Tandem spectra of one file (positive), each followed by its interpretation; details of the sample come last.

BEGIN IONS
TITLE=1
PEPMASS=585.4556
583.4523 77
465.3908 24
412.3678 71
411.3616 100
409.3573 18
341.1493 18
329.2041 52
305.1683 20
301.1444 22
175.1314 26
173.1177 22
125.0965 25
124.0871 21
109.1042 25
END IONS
Small ions: 173.1177 C9H17O3+, 125.0965 C8H13O+. No confident formula. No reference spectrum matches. It comes off at 8.9 min.

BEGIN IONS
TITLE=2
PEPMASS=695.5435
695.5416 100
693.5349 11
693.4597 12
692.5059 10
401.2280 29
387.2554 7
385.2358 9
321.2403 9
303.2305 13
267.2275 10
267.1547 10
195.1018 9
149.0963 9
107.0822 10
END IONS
No confident formula. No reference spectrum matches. It comes off at 9.6 min.

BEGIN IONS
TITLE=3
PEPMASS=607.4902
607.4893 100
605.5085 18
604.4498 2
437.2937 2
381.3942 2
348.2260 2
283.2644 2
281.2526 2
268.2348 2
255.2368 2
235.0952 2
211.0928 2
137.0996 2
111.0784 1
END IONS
No confident formula. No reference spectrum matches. It comes off at 9.7 min.

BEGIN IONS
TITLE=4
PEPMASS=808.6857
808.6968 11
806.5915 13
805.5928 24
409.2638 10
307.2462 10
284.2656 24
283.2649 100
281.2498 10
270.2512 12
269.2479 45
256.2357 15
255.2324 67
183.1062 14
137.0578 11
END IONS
No confident formula. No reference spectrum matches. It comes off at 9.3 min.

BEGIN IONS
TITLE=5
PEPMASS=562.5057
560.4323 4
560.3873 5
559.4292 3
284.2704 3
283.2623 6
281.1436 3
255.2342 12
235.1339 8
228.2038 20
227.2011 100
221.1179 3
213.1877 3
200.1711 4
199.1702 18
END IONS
Likely 2-[2-[2-(2-dodecoxyethoxy)ethoxy]ethoxy]ethyl dodecanoate, CCCCCCCCCCCCOCCOCCOCCOCCOC(=O)CCCCCCCCCCC or a close isomer (C32H64O6, [M+NH4]+). It comes off at 9.4 min.
Structure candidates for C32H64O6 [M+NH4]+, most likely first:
- 2-[2-[2-(2-dodecoxyethoxy)ethoxy]ethoxy]ethyl dodecanoate, CCCCCCCCCCCCOCCOCCOCCOCCOC(=O)CCCCCCCCCCC (75%)
- something else (25%)
Peak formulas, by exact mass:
- 199.1702 C12H23O2+
- 227.2011 C14H27O2+
- 283.2623 C18H35O2+

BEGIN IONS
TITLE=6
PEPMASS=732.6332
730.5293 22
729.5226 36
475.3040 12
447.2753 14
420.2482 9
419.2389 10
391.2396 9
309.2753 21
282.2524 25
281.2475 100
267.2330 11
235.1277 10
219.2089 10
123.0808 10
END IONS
Small ions: 123.0808 C8H11O+. No confident formula. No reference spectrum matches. It comes off at 9.2 min.

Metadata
Source: Homo sapiens
Instrument: maXis
Material: hand skin swab
Side: Left
Clinical group: transplant recipients, chronic illness
Method: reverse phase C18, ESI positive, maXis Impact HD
Extract: methanol 100%
Time: clinic visit
Treatment: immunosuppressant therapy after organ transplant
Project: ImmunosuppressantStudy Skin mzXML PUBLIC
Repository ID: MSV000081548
